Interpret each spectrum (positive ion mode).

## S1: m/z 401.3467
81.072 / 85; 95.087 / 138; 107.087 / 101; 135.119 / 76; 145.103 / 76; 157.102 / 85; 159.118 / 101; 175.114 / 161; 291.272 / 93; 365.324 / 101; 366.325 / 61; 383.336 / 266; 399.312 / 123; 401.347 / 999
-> [M+H]+ of C27H44O2; probably 7-Oxocholesterol, CC(C)CCCC(C)C1CCC2C3C(=O)C=C4CC(O)CCC4(C)C3CCC12C or a near isomer. A better scan would help confirm this. Confidence 0.73. Elutes at 538 s.
Structure candidates for C27H44O2 [M+H]+, most likely first: 7-Oxocholesterol, CC(C)CCCC(C)C1CCC2C3C(=O)C=C4CC(O)CCC4(C)C3CCC12C 0.36; CC(C)CCCC(C)C1CCC2C3C=CC45OC4C(O)CCC5(C)C3CCC12C 0.09; CC(C)CCCC(C)C1CCC2C3C(=O)C=C4CCCC(O)C4(C)C3CCC12C 0.08; CC(C)CCCC(C)C1CCC2C3C(C=O)=C4CC(O)CCC4(C)C3CCC12C 0.03; other 0.44
Fragment ions: 401.347 C27H45O2+ precursor; 383.336 C27H43O+ (H2O lost); 365.324 C27H41+ (2 H2O lost); 291.272 C20H35O+; 175.114 C12H15O+; 159.118 C12H15+; 157.102 C12H13+; 145.103 C11H13+; 135.119 C10H15+; 107.087 C8H11+; 95.087 C7H11+; 81.072 C6H9+

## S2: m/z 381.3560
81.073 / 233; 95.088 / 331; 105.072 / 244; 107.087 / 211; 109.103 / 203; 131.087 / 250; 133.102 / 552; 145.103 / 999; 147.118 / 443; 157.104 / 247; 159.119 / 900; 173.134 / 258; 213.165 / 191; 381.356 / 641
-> Ion C28H45+, likely [M+H-2H2O]+ of C28H48O2; structure open. Confidence 0.72. Elutes at 539 s.
Fragment ions: 381.356 C28H45+ precursor; 213.165 C16H21+; 173.134 C13H17+; 159.119 C12H15+; 157.104 C12H13+; 147.118 C11H15+; 145.103 C11H13+; 133.102 C10H13+; 131.087 C10H11+; 109.103 C8H13+; 107.087 C8H11+; 105.072 C8H9+; 95.088 C7H11+

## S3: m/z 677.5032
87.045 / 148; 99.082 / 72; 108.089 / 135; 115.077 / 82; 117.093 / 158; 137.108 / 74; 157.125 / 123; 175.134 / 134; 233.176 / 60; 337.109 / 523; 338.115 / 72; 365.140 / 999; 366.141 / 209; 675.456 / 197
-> Best ion formula, uncertain: C37H70N2NaO7+. A better scan would help confirm this. Elutes at 545 s.

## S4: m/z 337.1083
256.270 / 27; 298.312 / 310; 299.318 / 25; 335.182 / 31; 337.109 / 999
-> Best ion formula, uncertain: C18H18NaO5+. A better scan would help confirm this. Elutes at 545 s.

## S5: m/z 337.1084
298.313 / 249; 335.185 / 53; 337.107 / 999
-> Best ion formula, uncertain: C18H18NaO5+. A better scan would help confirm this. Elutes at 547 s.

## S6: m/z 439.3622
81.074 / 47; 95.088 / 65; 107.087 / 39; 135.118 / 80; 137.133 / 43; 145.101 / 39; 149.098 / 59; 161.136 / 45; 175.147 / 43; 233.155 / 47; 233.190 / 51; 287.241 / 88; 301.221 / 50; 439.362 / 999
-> Ion C30H47O2+, likely [M+H]+ of C30H46O2; structure open. A better scan would help confirm this. Confidence 0.85. Elutes at 549 s.
Fragment ions: 439.362 C30H47O2+ precursor; 301.221 C20H29O2+; 287.241 C20H31O+; 233.190 C16H25O+; 233.155 C15H21O2+; 149.098 C10H13O+; 145.101 C11H13+; 137.133 C10H17+; 135.118 C10H15+; 107.087 C8H11+; 95.088 C7H11+

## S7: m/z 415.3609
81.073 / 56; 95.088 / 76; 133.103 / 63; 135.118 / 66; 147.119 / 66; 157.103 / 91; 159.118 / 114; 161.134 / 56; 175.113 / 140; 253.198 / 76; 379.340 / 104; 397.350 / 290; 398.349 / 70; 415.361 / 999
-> Ion C28H47O2+, likely [M+H]+ of C28H46O2; structure open. Confidence 0.82. Elutes at 549 s.
Structure candidates for C28H46O2 [M+H]+, most likely first: CC(C)C(C)CCC(C)C1CCC2C3C(C=O)=C4CC(O)CCC4(C)C3CCC12C 0.17; 7-Ketocampesterol, CC(C)C(C)CCC(C)C1CCC2C3C(=O)C=C4CC(O)CCC4(C)C3CCC12C 0.12; CCC(CCCC1CCC2C3C(=O)C=C4CC(O)CCC4(C)C3CCC12C)C(C)C 0.03; other 0.68
Fragment ions: 415.361 C28H47O2+ precursor; 397.350 C28H45O+ (H2O lost); 379.340 C28H43+ (2 H2O lost); 175.113 C12H15O+; 161.134 C12H17+; 159.118 C12H15+; 157.103 C12H13+; 147.119 C11H15+; 135.118 C10H15+; 133.103 C10H13+; 95.088 C7H11+

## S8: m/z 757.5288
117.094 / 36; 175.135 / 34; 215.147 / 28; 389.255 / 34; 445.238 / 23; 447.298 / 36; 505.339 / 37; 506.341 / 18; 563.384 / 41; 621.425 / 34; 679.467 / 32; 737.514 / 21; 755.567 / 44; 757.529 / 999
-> Best ion formula, uncertain: C42H75N2NaO6P+. Another ion of the same compound would help confirm this. Confidence 0.87. Elutes at 563 s.
Fragment ions: 757.529 C42H75N2NaO6P+ precursor; 117.094 C6H13O2+

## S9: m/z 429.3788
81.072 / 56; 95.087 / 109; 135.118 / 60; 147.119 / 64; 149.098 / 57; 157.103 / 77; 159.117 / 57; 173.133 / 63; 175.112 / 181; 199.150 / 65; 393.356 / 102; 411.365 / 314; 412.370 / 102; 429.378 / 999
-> Tentatively CCC(CCC(C)C1CCC2C3C(=O)C=C4CC(O)CCC4(C)C3CCC12C)C(C)C or a related isomer (C29H48O2, [M+H]+). Confidence 0.51. Elutes at 564 s.
Structure candidates for C29H48O2 [M+H]+, most likely first: CCC(CCC(C)C1CCC2C3C(=O)C=C4CC(O)CCC4(C)C3CCC12C)C(C)C 0.35; CCC(CCC(C)C1CCC2C3C(C=O)=C4CC(O)CCC4(C)C3CCC12C)C(C)C 0.07; Stigmastane-3,6-dione, CCC(CCC(C)C1CCC2C3CC(=O)C4CC(=O)CCC4(C)C3CCC12C)C(C)C 0.05; other 0.53
Fragment ions: 429.378 C29H49O2+ precursor; 411.365 C29H47O+ (H2O lost); 393.356 C29H45+ (2 H2O lost); 199.150 C15H19+; 175.112 C12H15O+; 173.133 C13H17+; 159.117 C12H15+; 157.103 C12H13+; 149.098 C10H13O+; 147.119 C11H15+; 135.118 C10H15+; 95.087 C7H11+; 81.072 C6H9+

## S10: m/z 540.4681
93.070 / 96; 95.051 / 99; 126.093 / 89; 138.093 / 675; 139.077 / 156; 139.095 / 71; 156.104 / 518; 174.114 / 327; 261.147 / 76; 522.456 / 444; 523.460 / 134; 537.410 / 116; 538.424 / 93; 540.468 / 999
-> Likely the lipid Cer 32:2;O4 (C32H61NO5, [M+H]+). A better scan would help confirm this. Confidence 0.78. Elutes at 566 s.
Fragment ions: 540.468 C32H62NO5+ precursor; 522.456 C32H60NO4+ (H2O lost); 174.114 C8H16NO3+; 156.104 C8H14NO2+; 139.077 C8H11O2+; 138.093 C8H12NO+; 126.093 C7H12NO+; 95.051 C6H7O+; 93.070 C7H9+

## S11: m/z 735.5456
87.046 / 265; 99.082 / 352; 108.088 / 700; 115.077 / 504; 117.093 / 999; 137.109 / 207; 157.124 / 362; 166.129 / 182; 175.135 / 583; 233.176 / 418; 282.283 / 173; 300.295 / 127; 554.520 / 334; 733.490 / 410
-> Best ion formula, uncertain: C42H76N2O6P+. A better scan would help confirm this. Confidence 0.69. Elutes at 568 s.
Fragment ions: 282.283 C18H36NO+; 157.124 C9H17O2+; 117.093 C6H13O2+; 115.077 C6H11O2+; 99.082 C6H11O+; 87.046 C4H7O2+

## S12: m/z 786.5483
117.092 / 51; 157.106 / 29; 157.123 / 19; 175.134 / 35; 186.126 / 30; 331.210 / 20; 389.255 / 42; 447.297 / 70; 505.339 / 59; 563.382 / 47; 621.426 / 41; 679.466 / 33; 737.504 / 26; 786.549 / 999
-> Best ion formula, uncertain: C44H78NNaO7P+. Another ion of the same compound would help confirm this. Elutes at 578 s.

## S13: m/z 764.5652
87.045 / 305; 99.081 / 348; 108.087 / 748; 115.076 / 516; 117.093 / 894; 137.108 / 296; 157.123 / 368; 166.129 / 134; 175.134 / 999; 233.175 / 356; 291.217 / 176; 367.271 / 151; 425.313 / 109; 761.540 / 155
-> Best ion formula, uncertain: C44H79NO7P+. A better scan would help confirm this. Confidence 0.70. Elutes at 579 s.
Fragment ions: 233.175 C12H25O4+; 175.134 C9H19O3+; 157.123 C9H17O2+; 117.093 C6H13O2+; 115.076 C6H11O2+; 99.081 C6H11O+; 87.045 C4H7O2+

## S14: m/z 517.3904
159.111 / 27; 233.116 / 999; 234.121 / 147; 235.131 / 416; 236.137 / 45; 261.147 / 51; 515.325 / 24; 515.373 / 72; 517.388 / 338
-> Ion C30H54NaO5+, likely [M+Na]+ of C30H54O5; structure open. A better scan would help confirm this. Confidence 0.78. Elutes at 587 s.
Fragment ions: 517.388 C30H54NaO5+ precursor; 261.147 C14H22NaO3+; 235.131 C12H20NaO3+

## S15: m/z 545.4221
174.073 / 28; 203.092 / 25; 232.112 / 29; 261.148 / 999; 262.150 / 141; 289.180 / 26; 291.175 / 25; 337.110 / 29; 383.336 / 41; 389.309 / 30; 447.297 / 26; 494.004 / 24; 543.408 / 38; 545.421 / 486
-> Ion C32H58NaO5+, likely [M+Na]+ of C32H58O5; structure open. Confidence 0.87. Elutes at 593 s.
Structure candidates for C32H58O5 [M+Na]+, most likely first: CCCCCCCCCCCCCCCCCC(=O)OC1CCC(C)C23OC(C)C(CC(O)C12C)C3O (in silico) 0.04; CCCCCCCCCCCCCCCCCC(=O)OC1CCC(O)C2CC(=O)OC(C)CCCCC12 (in silico) 0.03; CCCCCCCCCCCCCCCCCOC1OC2OC3(C)CCC4C(C)CCC(C1C)C24OO3 (in silico) 0.03; other 0.90

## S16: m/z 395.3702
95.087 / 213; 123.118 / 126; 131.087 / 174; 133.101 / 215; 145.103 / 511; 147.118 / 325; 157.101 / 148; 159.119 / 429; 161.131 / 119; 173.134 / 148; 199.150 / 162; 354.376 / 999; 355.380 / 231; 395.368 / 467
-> Best ion formula, uncertain: C29H47+. A better scan would help confirm this. Confidence 0.81. Elutes at 604 s.
Structure candidates, most likely first: Ikshusterol, CCC(CCC(C)C1CCC2C3C(O)C=C4CC(O)CCC4(C)C3CCC12C)C(C)C as [M+H-2H2O]+ 0.13; Stigmast-4-ene-3,6-diol, CCC(CCC(C)C1CCC2C3CC(O)C4=CC(O)CCC4(C)C3CCC12C)C(C)C as [M+H-2H2O]+ 0.03; CCC(CCC(C)C1CCC2C3C=CC4=CC=CCC4(C)C3CCC12C)C(C)C as [M+H]+ 0.03; other 0.81
Fragment ions: 199.150 C15H19+; 173.134 C13H17+; 159.119 C12H15+; 157.101 C12H13+; 147.118 C11H15+; 145.103 C11H13+; 133.101 C10H13+; 131.087 C10H11+; 123.118 C9H15+; 95.087 C7H11+

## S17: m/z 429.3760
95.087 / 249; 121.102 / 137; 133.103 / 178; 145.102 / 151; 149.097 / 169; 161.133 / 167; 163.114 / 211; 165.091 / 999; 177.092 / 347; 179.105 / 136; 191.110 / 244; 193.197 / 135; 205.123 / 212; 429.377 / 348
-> Best ion formula, uncertain: C29H49O2+. Confidence 0.52. Elutes at 605 s.
Fragment ions: 429.377 C29H49O2+ precursor; 205.123 C13H17O2+; 193.197 C14H25+; 191.110 C12H15O2+; 177.092 C11H13O2+; 165.091 C10H13O2+; 163.114 C11H15O+; 161.133 C12H17+; 149.097 C10H13O+; 145.102 C11H13+; 133.103 C10H13+; 121.102 C9H13+; 95.087 C7H11+

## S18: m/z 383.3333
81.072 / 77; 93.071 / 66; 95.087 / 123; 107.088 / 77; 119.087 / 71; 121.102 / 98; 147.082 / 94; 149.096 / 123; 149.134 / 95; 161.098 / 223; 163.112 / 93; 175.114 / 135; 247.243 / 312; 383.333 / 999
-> Tentatively CC(C)CCCC(C)C1CCC2C3=CC=C4CC(=O)CCC4(C)C3CCC21C (C27H42O, [M+H]+). Confidence 0.64. Elutes at 606 s.
Structure candidates for C27H42O [M+H]+, most likely first: CC(C)CCCC(C)C1CCC2C3=CC=C4CC(=O)CCC4(C)C3CCC21C 0.64; 3,5-cholestadien-7-one, CC(C)CCCC(C)C1CCC2C3C(=O)C=C4C=CCCC4(C)C3CCC12C 0.10; other 0.26
Fragment ions: 247.243 C18H31+; 175.114 C12H15O+; 163.112 C11H15O+; 161.098 C11H13O+; 149.134 C11H17+; 149.096 C10H13O+; 147.082 C10H11O+; 121.102 C9H13+; 119.087 C9H11+; 107.088 C8H11+; 95.087 C7H11+; 93.071 C7H9+; 81.072 C6H9+

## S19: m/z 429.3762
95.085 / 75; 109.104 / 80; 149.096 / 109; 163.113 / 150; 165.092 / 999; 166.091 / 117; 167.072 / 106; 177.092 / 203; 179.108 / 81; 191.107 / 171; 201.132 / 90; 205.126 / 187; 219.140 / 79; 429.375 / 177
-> Best ion formula, uncertain: C29H49O2+. A better scan would help confirm this. Confidence 0.66. Elutes at 608 s.
Structure candidates for C29H48O2 [M+H]+, most likely first: C=C(C)CCCC(C)CCCC(C)CCCC1(C)CCc2c(C)c(O)c(C)c(C)c2O1 0.24; other 0.76
Fragment ions: 429.375 C29H49O2+ precursor; 219.140 C14H19O2+; 205.126 C13H17O2+; 191.107 C12H15O2+; 179.108 C11H15O2+; 177.092 C11H13O2+; 165.092 C10H13O2+; 163.113 C11H15O+; 149.096 C10H13O+; 95.085 C7H11+

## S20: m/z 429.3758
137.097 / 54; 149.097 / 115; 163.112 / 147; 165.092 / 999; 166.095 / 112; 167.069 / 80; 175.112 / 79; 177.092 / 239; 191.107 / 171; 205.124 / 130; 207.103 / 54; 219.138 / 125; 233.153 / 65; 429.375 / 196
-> Best ion formula, uncertain: C29H49O2+. A better scan would help confirm this. Confidence 0.84. Elutes at 610 s.
Structure candidates for C29H48O2 [M+H]+, most likely first: Cc1c(C)c2c(c(C)c1O)CCC(C)(C=CCC(C)CCCC(C)CCCC(C)C)O2 0.14; Cc1c(C)c2c(c(C)c1O)CCC(C)(CCCC(C)CCCC(C)CCC1CC1C)O2 0.04; C=C(C)C(CCC(C)CCCC(C)C)CCC1(C)CCc2c(C)c(O)c(C)c(C)c2O1 0.03; other 0.79
Fragment ions: 429.375 C29H49O2+ precursor; 233.153 C15H21O2+; 219.138 C14H19O2+; 205.124 C13H17O2+; 191.107 C12H15O2+; 177.092 C11H13O2+; 175.112 C12H15O+; 165.092 C10H13O2+; 163.112 C11H15O+; 149.097 C10H13O+; 137.097 C9H13O+

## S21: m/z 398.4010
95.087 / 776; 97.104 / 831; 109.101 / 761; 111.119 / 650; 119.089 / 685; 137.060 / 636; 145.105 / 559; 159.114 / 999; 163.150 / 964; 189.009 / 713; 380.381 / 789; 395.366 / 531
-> Composition C25H52NO2+; not identified further. A better scan would help confirm this. Elutes at 612 s.

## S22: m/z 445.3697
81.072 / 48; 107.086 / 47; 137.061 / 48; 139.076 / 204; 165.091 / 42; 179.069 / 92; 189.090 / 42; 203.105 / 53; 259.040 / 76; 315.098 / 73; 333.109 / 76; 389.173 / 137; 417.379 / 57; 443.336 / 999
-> Best ion formula, uncertain: C29H49O3+. A better scan would help confirm this. Some main peaks are unassigned, so the spectrum may be mixed. Elutes at 613 s.

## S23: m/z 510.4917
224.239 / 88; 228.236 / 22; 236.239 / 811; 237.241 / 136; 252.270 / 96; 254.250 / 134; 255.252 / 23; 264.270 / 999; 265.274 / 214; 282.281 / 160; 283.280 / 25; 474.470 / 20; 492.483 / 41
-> A weak lead: Cer 32:1;O2, C32H63NO3, [M+H]+. Confidence 0.61. Elutes at 618 s.
Fragment ions: 492.483 C32H62NO2+ (H2O lost); 282.281 C18H36NO+; 264.270 C18H34N+; 254.250 C16H32NO+; 252.270 C17H34N+; 236.239 C16H30N+; 224.239 C15H30N+

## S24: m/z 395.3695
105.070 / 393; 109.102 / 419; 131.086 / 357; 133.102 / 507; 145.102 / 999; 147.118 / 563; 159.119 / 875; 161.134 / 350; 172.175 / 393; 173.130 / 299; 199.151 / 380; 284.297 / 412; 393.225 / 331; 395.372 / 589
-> Ion C29H47+, likely [M+H-2H2O]+ of C29H50O2; structure open. Confidence 0.83. Elutes at 620 s.
Fragment ions: 395.372 C29H47+ precursor; 199.151 C15H19+; 161.134 C12H17+; 159.119 C12H15+; 147.118 C11H15+; 145.102 C11H13+; 133.102 C10H13+; 131.086 C10H11+; 109.102 C8H13+; 105.070 C8H9+

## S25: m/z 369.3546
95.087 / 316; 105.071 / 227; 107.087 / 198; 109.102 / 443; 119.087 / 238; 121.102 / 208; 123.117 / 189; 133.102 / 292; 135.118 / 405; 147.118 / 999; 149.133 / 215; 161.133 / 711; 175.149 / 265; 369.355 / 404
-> Ion C27H45+, likely [M+H-2H2O]+ of C27H48O2; structure open. A better scan would help confirm this. Confidence 0.73. Elutes at 628 s.
Structure candidates for C27H48O2 [M+H-2H2O]+, most likely first: 5-beta-cholestan-3-beta,6-beta-diol, CC(C)CCCC(C)C1CCC2C3CC(O)C4CC(O)CCC4(C)C3CCC12C 0.10; CC(C)CCCC(C)C1CCC2C3CCC4CC(O)CC(O)C4(C)C3CCC12C 0.05; 5beta-cholestane-3alpha,7alpha-diol, CC(C)CCCC(C)C1CCC2C3C(O)CC4CC(O)CCC4(C)C3CCC12C 0.04; 5alpha-Hydroxycholesterol, CC(C)CCCC(C)C1CCC2C3CCC4(O)CC(O)CCC4(C)C3CCC12C 0.04; other 0.77
Fragment ions: 369.355 C27H45+ precursor; 175.149 C13H19+; 161.133 C12H17+; 149.133 C11H17+; 147.118 C11H15+; 135.118 C10H15+; 133.102 C10H13+; 123.117 C9H15+; 121.102 C9H13+; 119.087 C9H11+; 109.102 C8H13+; 107.087 C8H11+; 105.071 C8H9+; 95.087 C7H11+

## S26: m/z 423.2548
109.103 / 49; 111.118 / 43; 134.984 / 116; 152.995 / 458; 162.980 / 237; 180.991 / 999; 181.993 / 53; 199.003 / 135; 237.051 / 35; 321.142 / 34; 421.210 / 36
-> Tentatively dibutyl 2-dibutoxyphosphorylbutanedioate, CCCCOC(=O)CC(C(=O)OCCCC)P(=O)(OCCCC)OCCCC (C20H39O7P, [M+H]+). A better scan would help confirm this. Confidence 0.56. Elutes at 634 s.
Structure candidates for C20H39O7P [M+H]+, most likely first: dibutyl 2-dibutoxyphosphorylbutanedioate, CCCCOC(=O)CC(C(=O)OCCCC)P(=O)(OCCCC)OCCCC 0.56; other 0.44
Fragment ions: 180.991 C4H6O6P+; 162.980 C4H4O5P+; 152.995 C3H6O5P+; 134.984 C3H4O4P+; 111.118 C8H15+; 109.103 C8H13+

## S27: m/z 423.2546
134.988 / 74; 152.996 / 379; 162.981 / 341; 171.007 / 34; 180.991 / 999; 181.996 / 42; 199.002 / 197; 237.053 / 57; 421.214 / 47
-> Tentatively dibutyl 2-dibutoxyphosphorylbutanedioate, CCCCOC(=O)CC(C(=O)OCCCC)P(=O)(OCCCC)OCCCC (C20H39O7P, [M+H]+). A better scan would help confirm this. Confidence 0.56. Elutes at 635 s.
Structure candidates for C20H39O7P [M+H]+, most likely first: dibutyl 2-dibutoxyphosphorylbutanedioate, CCCCOC(=O)CC(C(=O)OCCCC)P(=O)(OCCCC)OCCCC 0.56; other 0.44
Fragment ions: 237.053 C8H14O6P+; 180.991 C4H6O6P+; 162.981 C4H4O5P+; 152.996 C3H6O5P+

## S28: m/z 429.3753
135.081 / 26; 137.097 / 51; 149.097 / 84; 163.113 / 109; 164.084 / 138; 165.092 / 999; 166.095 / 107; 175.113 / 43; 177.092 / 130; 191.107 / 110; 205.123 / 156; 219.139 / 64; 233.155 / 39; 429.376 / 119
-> Ion C29H49O2+, likely [M+H]+ of C29H48O2; structure open. Confidence 0.74. Elutes at 636 s.
Structure candidates for C29H48O2 [M+H]+, most likely first: C=C(C)CCCC(C)CCCC(C)CCCC1(C)CCc2c(C)c(O)c(C)c(C)c2O1 0.30; C=C(C)C(CCC(C)CCCC(C)C)CCC1(C)CCc2c(C)c(O)c(C)c(C)c2O1 0.03; other 0.67
Fragment ions: 429.376 C29H49O2+ precursor; 219.139 C14H19O2+; 205.123 C13H17O2+; 191.107 C12H15O2+; 177.092 C11H13O2+; 175.113 C12H15O+; 165.092 C10H13O2+; 163.113 C11H15O+; 149.097 C10H13O+; 137.097 C9H13O+

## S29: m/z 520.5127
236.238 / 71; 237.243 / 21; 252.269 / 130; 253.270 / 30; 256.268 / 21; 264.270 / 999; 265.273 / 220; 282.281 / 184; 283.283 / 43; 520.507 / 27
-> Likely the lipid Cer 34:1;O2 (C34H67NO3, [M+H-H2O]+). Confidence 0.72. Elutes at 650 s.
Fragment ions: 520.507 C34H66NO2+ precursor; 282.281 C18H36NO+; 264.270 C18H34N+; 252.269 C17H34N+; 236.238 C16H30N+

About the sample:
Species: Homo sapiens
Instrument: maXis
Preparation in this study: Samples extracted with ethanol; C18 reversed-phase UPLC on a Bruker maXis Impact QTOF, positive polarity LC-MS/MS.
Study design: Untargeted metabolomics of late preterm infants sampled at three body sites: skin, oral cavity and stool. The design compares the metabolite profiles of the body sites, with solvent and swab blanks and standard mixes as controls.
Clinical group: healthy late preterm infant
Method: C18 RP-UPLC maXis Impact positive mode
Material: feces
